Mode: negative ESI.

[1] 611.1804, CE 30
150.042:11[C5H4N5O-] 282.084:100[C10H12N5O5-] 283.086:2
Result: Tentative composition C21H27N10O12-. Another ion of the same compound would help confirm this. Confidence 0.86. RT = 63 s

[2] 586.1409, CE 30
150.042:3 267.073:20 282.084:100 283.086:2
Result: No confident match or formula. RT = 63 s

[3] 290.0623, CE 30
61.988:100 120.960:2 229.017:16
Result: Tentative formulas, best first: C9H12N3O8- (55% of fragment height). RT = 64 s

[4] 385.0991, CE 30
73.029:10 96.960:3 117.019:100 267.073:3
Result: Tentative formulas, best first: C14H25O8S2- (89% of fragment height). RT = 64 s

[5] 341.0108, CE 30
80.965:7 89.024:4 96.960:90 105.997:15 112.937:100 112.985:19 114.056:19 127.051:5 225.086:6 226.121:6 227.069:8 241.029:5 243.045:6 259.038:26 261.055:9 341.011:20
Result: Tentative formulas, best first: C9H13N2O8S2- (63% of fragment height). RT = 64 s

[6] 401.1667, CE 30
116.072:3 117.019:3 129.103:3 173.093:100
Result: Tentative formulas, best first: C16H25N4O8- (92% of fragment height). Top candidate: [M-H]- of C16H26N4O8. RT = 64 s

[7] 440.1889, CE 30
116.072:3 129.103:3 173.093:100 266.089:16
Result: Not annotated. RT = 65 s

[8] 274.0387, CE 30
74.025:8[C2H4NO2-] 80.965:59[HO3S- (C10H11NO3 lost)] 86.025:8[C3H4NO2- (C7H8O4S lost)] 93.034:5[C6H5O- (C4H7NO5S lost)] 101.940:3 105.019:6[C3H5O4- (C7H7NO2S lost)] 113.036:2 116.071:11 119.050:2 128.035:3 129.103:4 148.076:100[C9H10NO- (CH2O5S lost)] 184.027:18 185.065:4 186.041:3 186.125:10 192.043:2 192.066:80[C10H10NO3- (H2O3S lost)] 192.089:3 193.050:5[C10H9O4- (H3NO2S lost)] 193.070:2 200.142:2 202.038:2 212.092:13 212.140:3 227.067:4 228.016:9 228.069:9 230.115:38 244.130:6 246.028:7 274.040:4[C10H12NO6S- precursor]
Result: Tentative composition C10H12NO6S-. Another ion of the same compound would help confirm this. Confidence 0.54. RT = 67 s

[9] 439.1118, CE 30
59.014:11[C2H3O2-] 89.025:28[C3H5O3-] 96.960:51 101.024:9[C4H5O3-] 113.024:6[C5H5O3-] 119.035:7[C4H7O4-] 125.035:100[C5H5N2O2-] 179.056:7[C6H11O6-] 187.108:11[C8H15N2O3-] 200.987:6 403.136:42[C16H23N2O10- (HCl lost)] 439.109:10[C16H24ClN2O10- precursor]
Result: Tentative composition C16H24ClN2O10-. Confidence 0.68. RT = 68 s

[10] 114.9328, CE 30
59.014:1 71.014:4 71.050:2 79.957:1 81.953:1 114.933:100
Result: No annotation. RT = 69 s

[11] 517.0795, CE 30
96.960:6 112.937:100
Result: Reads as inorganic or metal-containing ion. Confidence 0.65. RT = 70 s

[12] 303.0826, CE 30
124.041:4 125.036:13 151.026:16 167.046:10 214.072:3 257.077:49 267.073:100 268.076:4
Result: Tentative composition C11H15N2O8-. Another ion of the same compound would help confirm this. Much of the strong signal is not assigned to this ion. The spectrum may be mixed. RT = 71 s

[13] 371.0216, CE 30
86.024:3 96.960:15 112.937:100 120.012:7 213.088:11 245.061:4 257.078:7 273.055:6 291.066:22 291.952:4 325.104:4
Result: Losses from the precursor: SO3 to 291.066. Tentative formulas, best first: C10H15N2O9S2- (72% of fragment height). RT = 71 s

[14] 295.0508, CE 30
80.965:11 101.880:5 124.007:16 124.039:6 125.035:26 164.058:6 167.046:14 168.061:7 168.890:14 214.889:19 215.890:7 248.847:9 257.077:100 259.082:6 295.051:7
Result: [M+Cl]- of C10H14N2O6; best candidate, uncertain: 5-Methyluridine, Cc1cn(C2OC(CO)C(O)C2O)c(=O)[nH]c1=O. The selected precursor is its M+2 isotope peak. Confidence 0.65. RT = 72 s

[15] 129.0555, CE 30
44.998:14[CHO2- (C5H8O lost)] 57.035:5[C3H5O- (C3H4O2 lost)] 59.014:6[C2H3O2- (C4H6O lost)] 73.030:6[C3H5O2- (C3H4O lost)] 80.965:48 85.029:100[C4H5O2- (C2H4O lost)] 88.040:55 91.885:3 101.025:13[C4H5O3- (C2H4 lost)] 129.056:86[C6H9O3- precursor]
Result: Ion C6H9O3-, likely [M-H]- of C6H10O3; structure open. Confidence 0.80. RT = 74 s.
Ranked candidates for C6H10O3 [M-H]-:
(Hydroxyethyl)methacrylate, C=C(C)C(=O)OCCO, p=0.22
other, p=0.78

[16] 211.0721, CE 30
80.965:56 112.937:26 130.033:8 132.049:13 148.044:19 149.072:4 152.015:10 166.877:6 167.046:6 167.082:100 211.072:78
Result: Tentative composition C9H11N2O4-. A better scan would help confirm this. RT = 77 s

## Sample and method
Organism: Mus musculus
Mass spectrometer: Thermo Orbitrap Exploris 120
Preparation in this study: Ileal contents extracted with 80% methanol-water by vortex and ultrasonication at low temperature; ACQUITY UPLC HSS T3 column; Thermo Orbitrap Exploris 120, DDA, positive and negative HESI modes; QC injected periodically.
Sample: extract: 80% methanol-water; material: ileal contents; strain: C57BL/6J; dose: 0 mg/kg; treatment: saline control (gavage); time: 8 weeks
Data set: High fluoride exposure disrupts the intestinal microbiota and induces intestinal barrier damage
